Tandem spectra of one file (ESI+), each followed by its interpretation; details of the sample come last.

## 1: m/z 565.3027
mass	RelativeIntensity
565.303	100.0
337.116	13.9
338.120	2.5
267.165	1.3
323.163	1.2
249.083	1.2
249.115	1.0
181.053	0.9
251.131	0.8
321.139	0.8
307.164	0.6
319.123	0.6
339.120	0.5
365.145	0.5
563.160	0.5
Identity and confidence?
Ion formula probably C26H41N6O8+. This scan alone may not settle the call. Observed at 3.2 min.

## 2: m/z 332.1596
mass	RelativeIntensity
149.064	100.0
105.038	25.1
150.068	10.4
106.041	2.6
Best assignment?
Ion formula probably C19H23O5+. What was isolated is the M+1 isotope of that ion. Observed at 3.2 min.

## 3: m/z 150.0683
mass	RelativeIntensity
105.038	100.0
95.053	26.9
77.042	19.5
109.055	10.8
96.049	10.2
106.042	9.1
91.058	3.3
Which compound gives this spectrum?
Ion formula probably C7H8N3O+. This scan alone may not settle the call. Some main peaks are unassigned, so the spectrum may be mixed. Observed at 3.2 min.

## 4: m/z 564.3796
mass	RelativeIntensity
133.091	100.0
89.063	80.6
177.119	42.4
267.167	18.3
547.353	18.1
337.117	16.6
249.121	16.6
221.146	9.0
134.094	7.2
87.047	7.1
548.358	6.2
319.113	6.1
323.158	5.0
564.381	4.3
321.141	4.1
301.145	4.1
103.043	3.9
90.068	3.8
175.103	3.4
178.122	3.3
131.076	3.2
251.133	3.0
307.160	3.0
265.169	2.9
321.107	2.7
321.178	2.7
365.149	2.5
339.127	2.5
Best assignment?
Losses from the precursor: NH3 to 547.353. Ion formula probably C28H54NO10+. The call may need more than this one scan. Some main peaks are unassigned, so the spectrum may be mixed. Observed at 3.3 min.

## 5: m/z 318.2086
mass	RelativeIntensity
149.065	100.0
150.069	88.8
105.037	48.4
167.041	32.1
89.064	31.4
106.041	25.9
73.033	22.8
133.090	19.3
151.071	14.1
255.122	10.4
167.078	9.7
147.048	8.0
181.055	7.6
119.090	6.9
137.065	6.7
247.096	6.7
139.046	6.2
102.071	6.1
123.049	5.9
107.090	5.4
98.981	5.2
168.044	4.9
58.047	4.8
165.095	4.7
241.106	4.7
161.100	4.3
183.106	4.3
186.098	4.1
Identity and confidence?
Composition C19H28NO3+; not identified further. Some main peaks are unassigned, so the spectrum may be mixed. Observed at 3.5 min.

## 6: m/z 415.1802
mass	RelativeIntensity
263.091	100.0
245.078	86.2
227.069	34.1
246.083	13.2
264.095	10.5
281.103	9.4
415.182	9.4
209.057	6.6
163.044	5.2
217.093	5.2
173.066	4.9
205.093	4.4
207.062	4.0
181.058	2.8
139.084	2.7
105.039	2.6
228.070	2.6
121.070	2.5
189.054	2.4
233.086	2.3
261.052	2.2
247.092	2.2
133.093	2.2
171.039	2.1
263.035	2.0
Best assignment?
Candidate ion formulas, none certain: C21H27N4O3S+, score 0.09. Observed at 3.6 min.

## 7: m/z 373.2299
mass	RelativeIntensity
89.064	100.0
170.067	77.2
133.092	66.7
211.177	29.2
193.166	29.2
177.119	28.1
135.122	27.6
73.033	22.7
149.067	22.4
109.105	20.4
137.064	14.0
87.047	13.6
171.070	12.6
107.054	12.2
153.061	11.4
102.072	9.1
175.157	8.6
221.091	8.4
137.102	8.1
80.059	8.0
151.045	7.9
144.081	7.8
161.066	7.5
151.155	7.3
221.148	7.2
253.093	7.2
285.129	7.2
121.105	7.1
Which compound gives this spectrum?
Losses from the precursor: C6H10O5 to 211.177, C6H12O6 to 193.166. Observed at 3.6 min.

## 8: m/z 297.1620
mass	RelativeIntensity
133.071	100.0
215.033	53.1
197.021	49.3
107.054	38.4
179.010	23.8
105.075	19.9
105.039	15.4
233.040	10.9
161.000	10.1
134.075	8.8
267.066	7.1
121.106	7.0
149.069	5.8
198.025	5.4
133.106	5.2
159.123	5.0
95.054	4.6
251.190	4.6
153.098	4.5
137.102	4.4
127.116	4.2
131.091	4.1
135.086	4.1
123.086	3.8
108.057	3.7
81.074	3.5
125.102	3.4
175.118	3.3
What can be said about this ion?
Ion formula probably C18H21N2O2+. This scan alone may not settle the call. Some main peaks are unassigned, so the spectrum may be mixed. Observed at 3.7 min.

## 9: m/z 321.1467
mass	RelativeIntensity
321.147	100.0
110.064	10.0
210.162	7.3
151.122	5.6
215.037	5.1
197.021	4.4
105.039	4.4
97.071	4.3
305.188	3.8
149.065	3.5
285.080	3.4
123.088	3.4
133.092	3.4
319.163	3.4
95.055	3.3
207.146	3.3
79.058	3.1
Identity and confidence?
Ion formula probably C16H26KO4+. Another ion of the same compound would help confirm this. Observed at 4.1 min.

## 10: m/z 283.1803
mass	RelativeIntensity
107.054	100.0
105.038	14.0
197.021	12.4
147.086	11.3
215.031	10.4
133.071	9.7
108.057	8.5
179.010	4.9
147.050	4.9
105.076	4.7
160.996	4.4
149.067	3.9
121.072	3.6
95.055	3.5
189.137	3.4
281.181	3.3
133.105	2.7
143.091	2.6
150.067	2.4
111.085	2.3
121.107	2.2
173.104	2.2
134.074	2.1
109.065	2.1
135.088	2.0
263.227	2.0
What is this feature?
Candidate ion formulas, none certain: C10H27N4O3S+, score 0.08. Observed at 4.2 min.

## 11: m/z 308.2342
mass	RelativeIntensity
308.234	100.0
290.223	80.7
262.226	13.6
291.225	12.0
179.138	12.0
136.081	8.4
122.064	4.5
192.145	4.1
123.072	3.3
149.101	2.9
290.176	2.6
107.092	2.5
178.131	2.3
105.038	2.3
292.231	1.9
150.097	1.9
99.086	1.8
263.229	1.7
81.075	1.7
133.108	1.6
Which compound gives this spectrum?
Losses from the precursor: H2O to 290.223, CH2O2 to 262.226. Candidate ion formulas, none certain: C17H30N3O2+, score 0.46. Observed at 4.2 min.

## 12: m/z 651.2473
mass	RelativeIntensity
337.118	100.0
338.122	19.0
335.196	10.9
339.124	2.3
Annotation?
Ion formula probably C34H36N4NaO8+. Observed at 4.3 min.

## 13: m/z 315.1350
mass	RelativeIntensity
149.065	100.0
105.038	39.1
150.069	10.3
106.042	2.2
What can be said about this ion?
Ion formula probably C17H19N2O4+. This scan alone may not settle the call. Some main peaks are unassigned, so the spectrum may be mixed. Observed at 4.3 min.

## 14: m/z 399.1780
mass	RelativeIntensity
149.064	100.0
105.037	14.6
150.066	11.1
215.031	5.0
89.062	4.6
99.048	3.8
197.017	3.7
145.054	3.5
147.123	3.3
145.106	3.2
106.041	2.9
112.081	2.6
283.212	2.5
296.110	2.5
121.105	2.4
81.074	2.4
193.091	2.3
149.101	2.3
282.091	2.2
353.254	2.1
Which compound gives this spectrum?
Ion formula probably C23H27O6+. This scan alone may not settle the call. Some main peaks are unassigned, so the spectrum may be mixed. Observed at 4.5 min.

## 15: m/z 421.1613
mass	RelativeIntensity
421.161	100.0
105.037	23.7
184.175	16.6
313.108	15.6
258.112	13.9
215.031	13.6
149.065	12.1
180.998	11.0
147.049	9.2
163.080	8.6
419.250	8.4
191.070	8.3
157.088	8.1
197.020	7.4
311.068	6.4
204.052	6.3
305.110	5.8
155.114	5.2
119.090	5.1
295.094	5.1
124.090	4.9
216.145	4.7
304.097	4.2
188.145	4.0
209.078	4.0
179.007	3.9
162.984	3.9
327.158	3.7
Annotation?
Ion formula probably C23H26NaO6+. Another ion of the same compound would help confirm this. Observed at 4.5 min.

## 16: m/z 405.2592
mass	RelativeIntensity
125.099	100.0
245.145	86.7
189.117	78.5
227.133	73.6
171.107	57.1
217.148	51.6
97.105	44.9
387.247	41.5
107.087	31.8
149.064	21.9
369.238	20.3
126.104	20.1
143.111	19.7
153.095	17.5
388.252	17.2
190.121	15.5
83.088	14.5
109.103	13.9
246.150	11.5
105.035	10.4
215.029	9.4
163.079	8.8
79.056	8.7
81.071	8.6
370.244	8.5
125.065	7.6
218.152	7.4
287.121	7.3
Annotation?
Losses from the precursor: H2O to 387.247, 2 H2O to 369.238. Fragments with one fitting formula: 109.103 C8H13+, 107.087 C8H11+, 81.071 C6H9+, 79.056 C6H7+. Observed at 4.7 min.

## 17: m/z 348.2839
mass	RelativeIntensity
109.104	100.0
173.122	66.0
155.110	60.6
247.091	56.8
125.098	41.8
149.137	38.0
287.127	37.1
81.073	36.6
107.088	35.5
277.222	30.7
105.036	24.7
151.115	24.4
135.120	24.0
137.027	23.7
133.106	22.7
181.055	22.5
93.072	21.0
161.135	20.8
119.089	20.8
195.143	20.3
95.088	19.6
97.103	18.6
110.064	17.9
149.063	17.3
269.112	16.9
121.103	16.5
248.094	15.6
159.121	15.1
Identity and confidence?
Fragments with one fitting formula: 125.098 C8H13O+, 97.103 C7H13+, 93.072 C7H9+. Observed at 4.7 min.

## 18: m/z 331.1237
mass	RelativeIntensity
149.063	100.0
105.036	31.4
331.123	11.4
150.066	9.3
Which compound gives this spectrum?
Candidate ion formulas, none certain: C16H19N4O2S+, score 0.53. Top candidate: [M+H]+ of C16H18N4O2S. If C16H19N4O2S+: assigned ions: 149.063 C6H13O2S+, 105.036 C4H9OS+. Observed at 4.8 min.

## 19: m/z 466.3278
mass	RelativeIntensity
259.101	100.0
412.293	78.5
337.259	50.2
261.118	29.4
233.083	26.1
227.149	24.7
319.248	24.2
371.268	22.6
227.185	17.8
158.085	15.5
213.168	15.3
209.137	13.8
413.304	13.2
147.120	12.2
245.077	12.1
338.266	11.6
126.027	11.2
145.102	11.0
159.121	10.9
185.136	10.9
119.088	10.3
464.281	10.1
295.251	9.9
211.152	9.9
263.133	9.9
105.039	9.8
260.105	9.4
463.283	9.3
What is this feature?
Losses from the precursor: 3 H2O to 412.293. Observed at 4.8 min.

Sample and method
Species: Homo sapiens
MS platform: maXis
Preparation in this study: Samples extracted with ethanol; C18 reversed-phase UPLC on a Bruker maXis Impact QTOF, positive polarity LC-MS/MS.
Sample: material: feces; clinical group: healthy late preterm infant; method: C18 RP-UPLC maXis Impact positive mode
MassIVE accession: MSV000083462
